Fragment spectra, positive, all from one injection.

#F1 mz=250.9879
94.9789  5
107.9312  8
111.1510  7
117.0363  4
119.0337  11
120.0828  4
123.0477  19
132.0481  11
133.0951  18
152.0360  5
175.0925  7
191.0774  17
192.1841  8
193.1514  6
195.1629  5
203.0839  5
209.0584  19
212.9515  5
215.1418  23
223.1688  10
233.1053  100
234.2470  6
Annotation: Likely inorganic or metal-containing ion. This scan alone may not settle the call. Eluted at 5045 s.

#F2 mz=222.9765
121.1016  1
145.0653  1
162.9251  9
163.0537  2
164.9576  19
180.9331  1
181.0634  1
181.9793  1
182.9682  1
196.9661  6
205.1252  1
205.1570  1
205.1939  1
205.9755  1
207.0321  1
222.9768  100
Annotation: Likely inorganic or metal-containing ion. Eluted at 5056 s.

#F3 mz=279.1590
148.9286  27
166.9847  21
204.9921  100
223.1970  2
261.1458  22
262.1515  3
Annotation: The ion is C16H23O4+. This scan alone may not settle the call. Much of the strong signal is not assigned to this ion. Eluted at 5044 s.

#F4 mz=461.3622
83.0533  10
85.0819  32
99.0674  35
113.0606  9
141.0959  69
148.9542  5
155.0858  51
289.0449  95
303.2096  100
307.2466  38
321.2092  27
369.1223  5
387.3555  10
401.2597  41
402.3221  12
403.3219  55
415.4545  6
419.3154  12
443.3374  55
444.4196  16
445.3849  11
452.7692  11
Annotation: The ion is C29H49O4+. This scan alone may not settle the call. Much of the strong signal is not assigned to this ion. Eluted at 5063 s.

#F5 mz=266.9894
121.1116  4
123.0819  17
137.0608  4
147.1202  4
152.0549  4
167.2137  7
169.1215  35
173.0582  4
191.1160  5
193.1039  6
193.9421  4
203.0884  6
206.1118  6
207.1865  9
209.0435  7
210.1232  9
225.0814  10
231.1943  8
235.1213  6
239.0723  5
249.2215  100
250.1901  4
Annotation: Likely inorganic or metal-containing ion. This scan alone may not settle the call. Eluted at 5041 s.

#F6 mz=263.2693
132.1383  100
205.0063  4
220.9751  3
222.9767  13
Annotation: Ion formula probably C14H35N2O2+. Eluted at 5049 s.
Annotated peaks: m/z 132.1383 C7H18NO+

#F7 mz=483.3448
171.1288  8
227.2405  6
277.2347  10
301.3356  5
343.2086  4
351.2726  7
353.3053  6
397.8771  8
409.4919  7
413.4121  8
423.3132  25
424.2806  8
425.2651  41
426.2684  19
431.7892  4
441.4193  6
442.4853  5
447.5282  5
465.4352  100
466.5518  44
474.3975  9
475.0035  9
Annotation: Ion formula probably C29H48NaO4+. This ion alone may not settle the call. Eluted at 5075 s.

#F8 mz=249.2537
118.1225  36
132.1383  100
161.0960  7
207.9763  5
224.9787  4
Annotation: Small ions: 132.1383 C7H18NO+, 118.1225 C6H16NO+. Formula: undetermined. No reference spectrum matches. Eluted at 5085 s.

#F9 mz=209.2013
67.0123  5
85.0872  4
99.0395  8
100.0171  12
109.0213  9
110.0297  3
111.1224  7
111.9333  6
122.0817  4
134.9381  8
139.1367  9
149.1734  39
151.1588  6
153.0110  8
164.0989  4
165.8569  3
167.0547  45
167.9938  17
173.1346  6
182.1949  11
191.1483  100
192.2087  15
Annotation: The ion is C13H25N2+. This scan alone may not settle the call. Much of the strong signal is not assigned to this ion. Eluted at 5054 s.

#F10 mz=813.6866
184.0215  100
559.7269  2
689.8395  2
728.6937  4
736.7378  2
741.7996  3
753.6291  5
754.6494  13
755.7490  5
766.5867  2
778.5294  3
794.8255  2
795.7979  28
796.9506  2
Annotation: Ion formula probably C47H94N2O6P+. This scan alone may not settle the call. Much of the strong signal is not assigned to this ion. Eluted at 5064 s.

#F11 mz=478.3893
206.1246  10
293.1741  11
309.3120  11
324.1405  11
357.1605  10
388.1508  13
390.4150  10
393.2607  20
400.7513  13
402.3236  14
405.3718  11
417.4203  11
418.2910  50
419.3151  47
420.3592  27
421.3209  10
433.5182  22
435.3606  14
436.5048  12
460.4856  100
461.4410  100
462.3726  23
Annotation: Ion formula probably C29H52NO4+. This scan alone may not settle the call. Much of the strong signal is not assigned to this ion. Eluted at 5035 s.

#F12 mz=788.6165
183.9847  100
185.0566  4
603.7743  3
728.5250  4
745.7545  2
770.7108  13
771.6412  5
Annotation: Ion formula probably C44H87NO8P+. Much of the strong signal is not assigned to this ion. Eluted at 5046 s.

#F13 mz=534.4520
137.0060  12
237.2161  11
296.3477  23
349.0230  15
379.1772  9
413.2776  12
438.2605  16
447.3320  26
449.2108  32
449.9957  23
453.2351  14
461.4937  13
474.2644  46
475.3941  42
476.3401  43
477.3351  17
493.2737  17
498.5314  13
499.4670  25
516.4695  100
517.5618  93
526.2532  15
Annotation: Ion formula probably C33H60NO4+. Eluted at 5089 s.

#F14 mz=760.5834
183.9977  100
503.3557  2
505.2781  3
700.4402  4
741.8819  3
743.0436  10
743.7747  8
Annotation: Ion formula probably C42H83NO8P+. This scan alone may not settle the call. Much of the strong signal is not assigned to this ion. Eluted at 5078 s.

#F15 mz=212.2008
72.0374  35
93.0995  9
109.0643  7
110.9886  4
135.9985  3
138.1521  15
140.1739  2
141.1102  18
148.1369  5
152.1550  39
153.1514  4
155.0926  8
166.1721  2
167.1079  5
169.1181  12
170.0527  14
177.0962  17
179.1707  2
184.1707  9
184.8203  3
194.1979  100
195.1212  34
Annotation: Ion formula probably C13H26NO+. Much of the strong signal is not assigned to this ion. Eluted at 5053 s.

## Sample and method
Source: Homo sapiens
MS platform: LTQ Orbitrap Velos
Study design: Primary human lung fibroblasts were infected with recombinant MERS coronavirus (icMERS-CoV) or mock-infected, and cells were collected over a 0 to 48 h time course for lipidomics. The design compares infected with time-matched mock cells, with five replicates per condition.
Sample: time: 12 h; method: lipidomics LC-MS/MS, positive mode, HSS T3, LTQ Orbitrap Velos; treatment: mock infection (no virus); material: primary lung fibroblasts
Project: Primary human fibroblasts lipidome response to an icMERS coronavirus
